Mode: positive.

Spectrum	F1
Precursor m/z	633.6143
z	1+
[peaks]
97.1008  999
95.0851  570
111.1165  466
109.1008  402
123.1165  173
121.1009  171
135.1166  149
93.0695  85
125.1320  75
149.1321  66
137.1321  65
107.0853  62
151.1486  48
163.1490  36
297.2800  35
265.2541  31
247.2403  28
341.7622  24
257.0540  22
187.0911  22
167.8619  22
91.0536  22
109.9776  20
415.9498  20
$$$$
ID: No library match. Candidate ion formulas, none certain: C42H81O3+ (83% of fragment height). Top candidate: [M+H]+ of C42H80O3. Low-mass fragments fit 135.1166 C10H15+, 123.1165 C9H15+, 121.1009 C9H13+, 111.1165 C8H15+, 109.1008 C8H13+, 97.1008 C7H13+, 95.0851 C7H11+, 93.0695 C7H9+. RT = 73.9 min

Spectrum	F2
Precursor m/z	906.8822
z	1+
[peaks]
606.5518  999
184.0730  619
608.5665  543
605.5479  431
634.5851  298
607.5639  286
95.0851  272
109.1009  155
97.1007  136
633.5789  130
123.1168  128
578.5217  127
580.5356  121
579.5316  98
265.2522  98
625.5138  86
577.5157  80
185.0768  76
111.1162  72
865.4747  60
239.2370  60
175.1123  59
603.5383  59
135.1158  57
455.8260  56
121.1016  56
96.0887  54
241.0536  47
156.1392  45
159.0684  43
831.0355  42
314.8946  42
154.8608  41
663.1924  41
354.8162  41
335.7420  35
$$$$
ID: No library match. No confident formula. Low-mass fragments fit 123.1168 C9H15+, 121.1016 C9H13+, 111.1162 C8H15+, 109.1009 C8H13+, 97.1007 C7H13+, 95.0851 C7H11+. RT = 73.9 min

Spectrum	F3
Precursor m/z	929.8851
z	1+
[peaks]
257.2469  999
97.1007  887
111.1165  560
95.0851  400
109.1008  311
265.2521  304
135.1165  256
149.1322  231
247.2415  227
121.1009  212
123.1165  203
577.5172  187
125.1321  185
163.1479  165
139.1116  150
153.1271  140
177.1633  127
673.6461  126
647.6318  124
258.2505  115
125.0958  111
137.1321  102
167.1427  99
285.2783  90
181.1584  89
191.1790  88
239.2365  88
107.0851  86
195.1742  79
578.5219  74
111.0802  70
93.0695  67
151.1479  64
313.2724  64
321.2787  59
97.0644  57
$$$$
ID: Ion C61H117O5+, likely [M+H]+ of C61H116O5; structure open. Confidence 0.81. RT = 74.1 min

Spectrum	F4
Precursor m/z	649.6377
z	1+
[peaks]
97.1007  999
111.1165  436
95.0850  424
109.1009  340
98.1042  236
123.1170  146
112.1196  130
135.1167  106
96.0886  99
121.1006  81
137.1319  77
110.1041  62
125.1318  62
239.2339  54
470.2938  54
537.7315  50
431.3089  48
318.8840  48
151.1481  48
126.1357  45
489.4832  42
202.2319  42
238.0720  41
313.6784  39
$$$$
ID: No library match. Candidate ion formulas, none certain: C45H81N2+ (63% of fragment height). Low-mass fragments fit 137.1319 C10H17+, 135.1167 C10H15+, 123.1170 C9H15+, 121.1006 C9H13+, 111.1165 C8H15+, 109.1009 C8H13+, 97.1007 C7H13+, 95.0850 C7H11+. RT = 74.2 min

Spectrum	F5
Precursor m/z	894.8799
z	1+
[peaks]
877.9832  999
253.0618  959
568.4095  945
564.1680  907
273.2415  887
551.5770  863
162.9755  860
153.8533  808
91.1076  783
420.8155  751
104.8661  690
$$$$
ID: Best ion formula, uncertain: C57H116NO5+. This scan alone may not settle the call. Some main peaks are unassigned, so the spectrum may be mixed. RT = 74.3 min

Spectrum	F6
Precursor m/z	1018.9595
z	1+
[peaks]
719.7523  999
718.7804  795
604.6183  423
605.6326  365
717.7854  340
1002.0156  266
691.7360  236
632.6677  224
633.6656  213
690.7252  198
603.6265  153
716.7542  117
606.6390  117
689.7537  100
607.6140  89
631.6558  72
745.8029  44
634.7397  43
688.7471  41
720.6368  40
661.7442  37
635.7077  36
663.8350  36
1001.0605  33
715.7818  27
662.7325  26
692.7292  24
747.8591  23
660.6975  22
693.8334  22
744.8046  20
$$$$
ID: Ion formula C65H126NO6+; adduct and structure open. Class: Glycerolipids. What was isolated is the M+2 isotope of that ion. Confidence 0.92. RT = 74.3 min

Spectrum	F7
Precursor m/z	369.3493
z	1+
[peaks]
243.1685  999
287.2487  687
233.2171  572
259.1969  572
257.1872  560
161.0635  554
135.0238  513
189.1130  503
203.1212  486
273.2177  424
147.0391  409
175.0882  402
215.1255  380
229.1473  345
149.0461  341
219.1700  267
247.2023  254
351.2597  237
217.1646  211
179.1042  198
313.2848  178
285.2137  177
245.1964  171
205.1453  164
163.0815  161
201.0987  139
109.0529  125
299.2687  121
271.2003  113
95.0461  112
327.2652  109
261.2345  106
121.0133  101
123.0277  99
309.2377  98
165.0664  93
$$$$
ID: Ion formula C27H45+; adduct and structure open. This scan alone may not settle the call. Some main peaks are unassigned, so the spectrum may be mixed. RT = 74.4 min

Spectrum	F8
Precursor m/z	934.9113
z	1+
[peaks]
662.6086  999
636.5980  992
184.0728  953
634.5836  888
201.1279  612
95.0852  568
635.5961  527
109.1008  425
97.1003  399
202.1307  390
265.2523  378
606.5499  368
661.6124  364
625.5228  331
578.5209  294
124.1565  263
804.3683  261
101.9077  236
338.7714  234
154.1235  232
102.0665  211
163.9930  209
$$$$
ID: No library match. No confident formula. Low-mass fragments fit 109.1008 C8H13+, 95.0852 C7H11+. RT = 74.5 min

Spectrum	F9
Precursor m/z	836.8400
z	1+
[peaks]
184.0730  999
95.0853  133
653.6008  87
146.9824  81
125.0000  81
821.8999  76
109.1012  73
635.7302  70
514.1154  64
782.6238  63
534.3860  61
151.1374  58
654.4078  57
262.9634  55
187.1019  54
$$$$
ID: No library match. No confident formula. Low-mass fragments fit 109.1012 C8H13+, 95.0853 C7H11+. RT = 74.5 min

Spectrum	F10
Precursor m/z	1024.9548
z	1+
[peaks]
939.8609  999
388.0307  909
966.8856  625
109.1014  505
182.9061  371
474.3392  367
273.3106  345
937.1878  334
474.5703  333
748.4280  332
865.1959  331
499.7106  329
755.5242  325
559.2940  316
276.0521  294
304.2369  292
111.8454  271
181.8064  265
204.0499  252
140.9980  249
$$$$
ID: Best ion formula, uncertain: C67H126NO5+. This scan alone may not settle the call. RT = 74.5 min

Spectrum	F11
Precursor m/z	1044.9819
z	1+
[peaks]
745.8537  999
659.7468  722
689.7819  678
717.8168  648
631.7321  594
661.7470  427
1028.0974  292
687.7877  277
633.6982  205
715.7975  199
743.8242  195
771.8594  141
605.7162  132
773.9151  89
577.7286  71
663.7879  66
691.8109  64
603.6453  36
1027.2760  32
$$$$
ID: Best ion formula, uncertain: C67H130NO6+. RT = 74.8 min

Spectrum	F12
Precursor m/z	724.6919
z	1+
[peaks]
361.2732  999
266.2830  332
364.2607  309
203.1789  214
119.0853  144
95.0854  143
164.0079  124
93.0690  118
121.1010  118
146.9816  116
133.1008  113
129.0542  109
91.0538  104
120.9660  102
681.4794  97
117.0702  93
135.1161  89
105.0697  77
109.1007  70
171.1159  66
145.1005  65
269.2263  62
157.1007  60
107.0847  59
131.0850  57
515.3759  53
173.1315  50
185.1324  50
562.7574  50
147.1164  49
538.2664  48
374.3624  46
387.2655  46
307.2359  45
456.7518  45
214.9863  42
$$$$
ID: Best ion formula, uncertain: C49H90NO2+. This scan alone may not settle the call. RT = 75.0 min

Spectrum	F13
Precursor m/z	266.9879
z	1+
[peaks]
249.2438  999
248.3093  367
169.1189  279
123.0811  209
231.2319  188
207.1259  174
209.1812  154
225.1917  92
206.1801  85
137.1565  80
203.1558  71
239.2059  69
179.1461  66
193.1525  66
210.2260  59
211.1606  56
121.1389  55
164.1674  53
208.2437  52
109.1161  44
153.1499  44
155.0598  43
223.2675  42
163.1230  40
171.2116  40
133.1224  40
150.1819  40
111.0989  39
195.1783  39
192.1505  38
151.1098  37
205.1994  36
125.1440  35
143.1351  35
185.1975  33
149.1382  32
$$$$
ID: Reads as inorganic or metal-containing ion. This scan alone may not settle the call. Confidence 0.78. RT = 75.1 min

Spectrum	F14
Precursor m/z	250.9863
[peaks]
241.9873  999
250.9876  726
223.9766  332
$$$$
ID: Reads as inorganic or metal-containing ion. Confidence 0.80. RT = 75.2 min

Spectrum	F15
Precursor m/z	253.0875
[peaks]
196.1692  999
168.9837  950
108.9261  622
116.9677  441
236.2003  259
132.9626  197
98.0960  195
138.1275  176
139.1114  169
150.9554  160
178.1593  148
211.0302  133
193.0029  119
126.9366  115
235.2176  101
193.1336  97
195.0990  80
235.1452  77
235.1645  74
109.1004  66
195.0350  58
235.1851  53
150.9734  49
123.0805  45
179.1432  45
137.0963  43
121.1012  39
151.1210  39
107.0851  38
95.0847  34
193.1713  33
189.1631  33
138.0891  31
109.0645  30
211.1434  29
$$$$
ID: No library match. No confident formula. Low-mass fragments fit 139.1114 C9H15O+, 109.1004 C8H13+. RT = 75.3 min

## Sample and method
Sample origin: Homo sapiens
Acquired on: LTQ Orbitrap Velos
Time: 3 hours
Material: Calu-3 2B4 cells
Method: lipidomics, positive mode
Treatment: mock infection
Project: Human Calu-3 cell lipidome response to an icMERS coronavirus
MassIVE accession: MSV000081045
